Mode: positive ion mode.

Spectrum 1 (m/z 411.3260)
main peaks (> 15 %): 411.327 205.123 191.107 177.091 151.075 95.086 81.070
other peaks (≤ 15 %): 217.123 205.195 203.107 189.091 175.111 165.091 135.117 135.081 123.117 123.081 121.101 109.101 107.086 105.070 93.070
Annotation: Tentatively beta-Tocotrienol, CC(C)=CCCC(C)=CCCC(C)=CCCC1(C)CCc2c(C)c(O)cc(C)c2O1 or a related isomer (C28H42O2, [M+H]+). Likely class: Prenol lipids. Observed at 340 s.
Fragment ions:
81.070 C6H9+
93.070 C7H9+
95.086 C7H11+
105.070 C8H9+
107.086 C8H11+
109.101 C8H13+
123.081 C8H11O+
135.081 C9H11O+
151.075 C9H11O2+
165.091 C10H13O2+
175.111 C12H15O+
177.091 C11H13O2+
189.091 C12H13O2+
191.107 C12H15O2+
203.107 C13H15O2+
205.123 C13H17O2+
205.195 C15H25+
217.123 C14H17O2+
411.327 C28H43O2+ (precursor)
Possible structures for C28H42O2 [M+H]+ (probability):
beta-Tocotrienol, CC(C)=CCCC(C)=CCCC(C)=CCCC1(C)CCc2c(C)c(O)cc(C)c2O1: 24%
gamma-Tocotrienol, CC(C)=CCCC(C)=CCCC(C)=CCCC1(C)CCc2cc(O)c(C)c(C)c2O1: 22%
CC(C)=CCCC(C)=CCCC(C)=CCCC1(C)CCc2c(cc(C)c(O)c2C)O1: 10%
CC(C)=CCCC(C)=CCCC(C)=CCCC1(C)CCc2cc(C)c(C)c(O)c2O1: 7%
CC(C)=CCCC(C)=CCCC(C)=CCCC1(C)COc2c(cc(O)c(C)c2C)C1: 6%
none of these: 31%

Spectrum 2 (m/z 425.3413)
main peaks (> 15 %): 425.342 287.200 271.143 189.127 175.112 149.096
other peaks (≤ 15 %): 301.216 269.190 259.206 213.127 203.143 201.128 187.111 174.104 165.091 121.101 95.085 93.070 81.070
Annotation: Tentatively alpha-Tocotrienol, CC(C)=CCCC(C)=CCCC(C)=CCCC1(C)CCc2c(C)c(O)c(C)c(C)c2O1 or a related isomer (C29H44O2, [M+H]+). Likely class: Prenol lipids. Observed at 340 s.
Fragment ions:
81.070 C6H9+
93.070 C7H9+
95.085 C7H11+
149.096 C10H13O+
165.091 C10H13O2+
175.112 C12H15O+
187.111 C13H15O+
189.127 C13H17O+
201.128 C14H17O+
203.143 C14H19O+
213.127 C15H17O+
259.206 C18H27O+
269.190 C19H25O+
287.200 C19H27O2+
301.216 C20H29O2+
425.342 C29H45O2+ (precursor)
Possible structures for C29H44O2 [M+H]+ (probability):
alpha-Tocotrienol, CC(C)=CCCC(C)=CCCC(C)=CCCC1(C)CCc2c(C)c(O)c(C)c(C)c2O1: 24%
CC(=CCCC(C)=CCCC(C)=CCCC1(C)CCc2c(C)cc(C)c(C)c2O1)CO (in silico): 10%
none of these: 66%

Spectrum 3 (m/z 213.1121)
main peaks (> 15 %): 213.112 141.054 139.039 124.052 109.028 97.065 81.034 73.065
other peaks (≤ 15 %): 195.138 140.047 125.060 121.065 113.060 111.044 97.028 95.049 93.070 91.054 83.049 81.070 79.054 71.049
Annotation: Likely formula C11H16O4 ([M+H]+, ion C11H17O4+). Observed at 341 s.
Fragment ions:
71.049 C4H7O+
73.065 C4H9O+
79.054 C6H7+
81.034 C5H5O+
81.070 C6H9+
83.049 C5H7O+
91.054 C7H7+
93.070 C7H9+
95.049 C6H7O+
97.028 C5H5O2+
97.065 C6H9O+
109.028 C6H5O2+
111.044 C6H7O2+
113.060 C6H9O2+
121.065 C8H9O+
124.052 C7H8O2+•
125.060 C7H9O2+
139.039 C7H7O3+
140.047 C7H8O3+•
141.054 C7H9O3+
213.112 C11H17O4+ (precursor)

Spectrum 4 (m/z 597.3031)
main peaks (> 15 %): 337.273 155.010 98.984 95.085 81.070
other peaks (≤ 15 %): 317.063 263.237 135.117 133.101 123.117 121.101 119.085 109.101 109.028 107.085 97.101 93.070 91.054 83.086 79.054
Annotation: Likely the lipid LPI 18:2 (C27H49O12P, [M+H]+). Observed at 344 s.
Fragment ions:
79.054 C6H7+
81.070 C6H9+
83.086 C6H11+
91.054 C7H7+
93.070 C7H9+
95.085 C7H11+
97.101 C7H13+
98.984 H4O4P+
107.085 C8H11+
109.028 C6H5O2+
109.101 C8H13+
119.085 C9H11+
155.010 C3H8O5P+
263.237 C18H31O+
317.063 C9H18O10P+
337.273 C21H37O3+

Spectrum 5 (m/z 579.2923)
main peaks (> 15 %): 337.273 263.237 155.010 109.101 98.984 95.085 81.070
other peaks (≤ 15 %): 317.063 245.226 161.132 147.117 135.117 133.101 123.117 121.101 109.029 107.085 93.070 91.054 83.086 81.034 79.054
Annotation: Tentative composition C27H48O11P+. Likely class: Glycerophospholipids. Observed at 344 s.
Fragment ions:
79.054 C6H7+
81.034 C5H5O+
81.070 C6H9+
83.086 C6H11+
91.054 C7H7+
93.070 C7H9+
95.085 C7H11+
98.984 H4O4P+
107.085 C8H11+
109.029 C6H5O2+
109.101 C8H13+
147.117 C11H15+
155.010 C3H8O5P+
161.132 C12H17+
245.226 C18H29+
263.237 C18H31O+
317.063 C9H18O10P+
337.273 C21H37O3+

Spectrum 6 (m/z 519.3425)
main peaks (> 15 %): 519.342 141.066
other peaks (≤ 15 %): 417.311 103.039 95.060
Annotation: Candidate ion formulas, none certain: C29H47N2O6+ 0.75. Assuming C29H47N2O6+: peaks explained: 417.311 C25H41N2O3+, 141.066 C6H9N2O2+, 103.039 C4H7O3+, 95.060 C5H7N2+. Observed at 346 s.

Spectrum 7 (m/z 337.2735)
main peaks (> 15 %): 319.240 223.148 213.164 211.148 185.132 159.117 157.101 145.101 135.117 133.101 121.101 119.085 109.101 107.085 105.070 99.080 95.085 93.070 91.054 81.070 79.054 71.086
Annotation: Likely formula C21H36O3 ([M+H]+, ion C21H37O3+). Observed at 347 s.
Fragment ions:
71.086 C5H11+
79.054 C6H7+
81.070 C6H9+
91.054 C7H7+
93.070 C7H9+
95.085 C7H11+
99.080 C6H11O+
105.070 C8H9+
107.085 C8H11+
109.101 C8H13+
119.085 C9H11+
145.101 C11H13+
157.101 C12H13+
159.117 C12H15+
185.132 C14H17+
Possible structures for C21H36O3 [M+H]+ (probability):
Pregnanetriol, CC(O)C1(O)CCC2C3CCC4CC(O)CCC4(C)C3CCC21C: 20%
18-oxononadeca-6,8-dien-5-yl acetate, CCCCC(C=CC=CCCCCCCCCC(C)=O)OC(C)=O: 6%
18-oxononadeca-9,11-dien-7-yl acetate, CCCCCCC(CC=CC=CCCCCCC(C)=O)OC(C)=O: 6%
none of these: 68%

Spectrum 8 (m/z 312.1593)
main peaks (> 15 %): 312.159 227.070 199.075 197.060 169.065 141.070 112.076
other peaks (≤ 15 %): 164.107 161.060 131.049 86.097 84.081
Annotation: Tentatively Piperettine, O=C(C=CC=CC=Cc1ccc2c(c1)OCO2)N1CCCCC1 or a related isomer (C19H21NO3, [M+H]+). Likely class: Benzodioxoles. Observed at 348 s.
Fragment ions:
84.081 C5H10N+
86.097 C5H12N+
112.076 C6H10NO+
131.049 C9H7O+
141.070 C11H9+
161.060 C10H9O2+
164.107 C10H14NO+
169.065 C12H9O+
197.060 C13H9O2+
199.075 C13H11O2+
227.070 C14H11O3+
312.159 C19H22NO3+ (precursor)
Possible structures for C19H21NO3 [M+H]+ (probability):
Piperettine, O=C(C=CC=CC=Cc1ccc2c(c1)OCO2)N1CCCCC1: 41%
none of these: 59%

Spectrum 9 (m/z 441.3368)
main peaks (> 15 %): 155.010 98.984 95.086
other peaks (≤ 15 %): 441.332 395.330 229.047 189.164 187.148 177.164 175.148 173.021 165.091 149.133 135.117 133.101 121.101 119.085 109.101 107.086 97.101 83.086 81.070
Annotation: The ion is C29H45O3+. This scan alone may not settle the call. Much of the strong signal is not assigned to this ion. Observed at 356 s.

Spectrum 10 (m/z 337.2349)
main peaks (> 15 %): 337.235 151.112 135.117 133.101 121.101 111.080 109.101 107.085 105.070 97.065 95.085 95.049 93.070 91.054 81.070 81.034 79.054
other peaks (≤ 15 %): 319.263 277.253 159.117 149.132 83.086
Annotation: Tentative composition C18H34NaO4+. This spectrum alone may not be enough to confirm it. Observed at 357 s.
Fragment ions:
79.054 C6H7+
81.034 C5H5O+
81.070 C6H9+
83.086 C6H11+
91.054 C7H7+
93.070 C7H9+
95.049 C6H7O+
95.085 C7H11+
97.065 C6H9O+
105.070 C8H9+
107.085 C8H11+
109.101 C8H13+
111.080 C7H11O+
149.132 C11H17+
151.112 C10H15O+
159.117 C12H15+
337.235 C18H34NaO4+ (precursor)

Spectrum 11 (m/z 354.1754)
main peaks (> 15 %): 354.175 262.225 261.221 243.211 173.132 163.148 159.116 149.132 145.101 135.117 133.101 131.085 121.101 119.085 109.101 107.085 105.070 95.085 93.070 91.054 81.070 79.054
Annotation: Likely formula C20H26O4 ([M+Na]+, ion C20H26NaO4+). What was isolated is the M+1 isotope of that ion. Observed at 360 s.

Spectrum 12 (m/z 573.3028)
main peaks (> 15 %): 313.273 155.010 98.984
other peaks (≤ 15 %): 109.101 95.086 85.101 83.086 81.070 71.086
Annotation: Tentative composition C25H50O12P+. Another ion of the same compound would help confirm this. Observed at 363 s.
Fragment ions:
71.086 C5H11+
81.070 C6H9+
83.086 C6H11+
85.101 C6H13+
95.086 C7H11+
98.984 H4O4P+
109.101 C8H13+
155.010 C3H8O5P+
313.273 C19H37O3+

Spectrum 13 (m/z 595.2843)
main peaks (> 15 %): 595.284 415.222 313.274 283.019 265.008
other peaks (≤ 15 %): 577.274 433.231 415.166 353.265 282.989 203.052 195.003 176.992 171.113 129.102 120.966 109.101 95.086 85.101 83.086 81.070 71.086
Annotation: Precursor loses H2O to 577.274, C6H10O5 to 433.231, C6H12O6 to 415.222. Low-mass fragments fit 171.113 C8H15N2O2+, 129.102 C6H13N2O+, 109.101 C8H13+, 95.086 C7H11+, 85.101 C6H13+, 83.086 C6H11+, 81.070 C6H9+, 71.086 C5H11+. Observed at 365 s.

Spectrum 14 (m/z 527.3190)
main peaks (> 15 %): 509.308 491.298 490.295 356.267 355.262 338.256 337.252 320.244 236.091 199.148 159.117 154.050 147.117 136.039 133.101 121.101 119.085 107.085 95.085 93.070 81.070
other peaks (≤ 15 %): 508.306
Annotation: Likely formula C31H45NO7 ([M+H-H2O]+, ion C31H44NO6+). What was isolated is the M+1 isotope of that ion. Observed at 369 s.

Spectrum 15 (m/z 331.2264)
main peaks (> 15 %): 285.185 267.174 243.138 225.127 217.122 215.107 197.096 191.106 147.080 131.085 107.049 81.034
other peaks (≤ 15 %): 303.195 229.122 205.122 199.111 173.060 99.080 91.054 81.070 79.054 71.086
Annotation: Precursor loses C2H6O to 285.185. Candidate ion formulas, none certain: C21H31O3+ 0.83. Assuming C21H31O3+: main product ions: 303.195 C19H27O3+, 285.185 C19H25O2+, 267.174 C19H23O+, 243.138 C16H19O2+, 229.122 C15H17O2+, 217.122 C14H17O2+, 215.107 C14H15O2+, 205.122 C13H17O2+, 199.111 C14H15O+, 191.106 C12H15O2+, 173.060 C11H9O2+, 147.080 C10H11O+, 131.085 C10H11+, 107.049 C7H7O+, 99.080 C6H11O+, 91.054 C7H7+, 81.070 C6H9+, 81.034 C5H5O+, 79.054 C6H7+, 71.086 C5H11+. Observed at 371 s.

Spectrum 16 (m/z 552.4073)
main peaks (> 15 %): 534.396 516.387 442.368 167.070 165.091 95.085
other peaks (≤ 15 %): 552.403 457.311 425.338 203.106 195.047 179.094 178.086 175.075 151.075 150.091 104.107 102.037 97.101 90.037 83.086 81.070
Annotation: Precursor loses H2O to 534.396, 2 H2O to 516.387. Low-mass fragments fit 151.075 C9H11O2+, 150.091 C9H12NO+, 104.107 C5H14NO+, 97.101 C7H13+, 95.085 C7H11+, 81.070 C6H9+. Candidate ion formulas, none certain: C32H58NO4S+ 0.33. Observed at 375 s.

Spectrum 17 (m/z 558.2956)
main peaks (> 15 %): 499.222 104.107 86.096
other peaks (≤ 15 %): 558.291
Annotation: A weak lead: LPC 18:2, C26H50NO7P, [M+K]+. Observed at 377 s.
Fragment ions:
86.096 C5H12N+
104.107 C5H14NO+
499.222 C23H41KO7P+
558.291 C26H50KNO7P+ (precursor)

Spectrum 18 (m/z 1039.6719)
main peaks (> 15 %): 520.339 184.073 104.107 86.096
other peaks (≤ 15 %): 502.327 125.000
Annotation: Tentative composition C52H101N2O14P2+. Observed at 377 s.
Fragment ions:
86.096 C5H12N+
104.107 C5H14NO+
125.000 C2H6O4P+
184.073 C5H15NO4P+

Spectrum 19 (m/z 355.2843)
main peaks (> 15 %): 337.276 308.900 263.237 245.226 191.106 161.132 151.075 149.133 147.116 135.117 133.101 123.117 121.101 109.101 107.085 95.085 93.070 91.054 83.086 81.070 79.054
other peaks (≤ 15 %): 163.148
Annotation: Likely the lipid MG 18:2 (C21H38O4, [M+H]+). Observed at 384 s.
Fragment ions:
79.054 C6H7+
81.070 C6H9+
83.086 C6H11+
91.054 C7H7+
93.070 C7H9+
95.085 C7H11+
107.085 C8H11+
109.101 C8H13+
147.116 C11H15+
149.133 C11H17+
151.075 C9H11O2+
161.132 C12H17+
163.148 C12H19+
191.106 C12H15O2+
245.226 C18H29+
263.237 C18H31O+

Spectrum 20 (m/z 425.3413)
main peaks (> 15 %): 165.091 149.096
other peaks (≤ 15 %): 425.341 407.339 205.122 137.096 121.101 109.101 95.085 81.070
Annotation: Tentatively alpha-Tocotrienol, CC(C)=CCCC(C)=CCCC(C)=CCCC1(C)CCc2c(C)c(O)c(C)c(C)c2O1 or a related isomer (C29H44O2, [M+H]+). Likely class: Prenol lipids. Observed at 385 s.
Fragment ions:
81.070 C6H9+
95.085 C7H11+
109.101 C8H13+
137.096 C9H13O+
149.096 C10H13O+
165.091 C10H13O2+
205.122 C13H17O2+
425.341 C29H45O2+ (precursor)
Possible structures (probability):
alpha-Tocotrienol, CC(C)=CCCC(C)=CCCC(C)=CCCC1(C)CCc2c(C)c(O)c(C)c(C)c2O1 as [M+H]+: 25%
CC(C)=CCCC(C)=CCCC(C)=CCCC(C)(O)CCc1c(C)c(O)c(C)c(C)c1O as [M+H-H2O]+: 8%
CC(C)=CCCC(C)=CCCC(C)=CCCC(C)(O)CCc1c(C)c(C)c(O)c(O)c1C as [M+H-H2O]+: 7%
CC(C)=CCCC(C)=CCCC(C)=CCCC(C)(O)CCc1c(C)c(C)c(C)c(O)c1O as [M+H-H2O]+: 5%
C=CC(=C(C)CCC=C(C)CCCC(C)C)C1(C)CCc2c(C)c(O)c(C)c(C)c2O1 as [M+H]+: 5%
none of these: 50%

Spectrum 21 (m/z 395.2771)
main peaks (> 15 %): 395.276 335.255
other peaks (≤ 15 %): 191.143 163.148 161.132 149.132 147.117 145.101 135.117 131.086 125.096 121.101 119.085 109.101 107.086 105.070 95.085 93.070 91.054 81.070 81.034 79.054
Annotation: Precursor loses C2H4O2 to 335.255. Low-mass fragments fit 163.148 C12H19+, 161.132 C12H17+, 149.132 C11H17+, 147.117 C11H15+, 131.086 C10H11+, 125.096 C8H13O+, 119.085 C9H11+, 109.101 C8H13+, 107.086 C8H11+, 105.070 C8H9+, 95.085 C7H11+, 93.070 C7H9+, 91.054 C7H7+, 81.070 C6H9+, 81.034 C5H5O+, 79.054 C6H7+. Candidate ion formulas, none certain: C21H40NaO5+ 0.13. Observed at 388 s.

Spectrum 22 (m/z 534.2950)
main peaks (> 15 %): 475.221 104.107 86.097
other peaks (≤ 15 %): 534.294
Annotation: Likely the lipid LPC 16:0 (C24H50NO7P, [M+K]+). Observed at 404 s.
Fragment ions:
86.097 C5H12N+
104.107 C5H14NO+
475.221 C21H41KO7P+
534.294 C24H50KNO7P+ (precursor)

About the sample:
Organisms in the study include: Homo sapiens, Solanum lycopersicum
Acquired on: Q Exactive
Group: mixture percent fecal 1_fecal 2_tomato_serum: 100_0_0_0
Extract: 70/30 methanol/water, SPE
Material: human fecal extract
Method: C18 chromatography, positive mode, Q Exactive
Title: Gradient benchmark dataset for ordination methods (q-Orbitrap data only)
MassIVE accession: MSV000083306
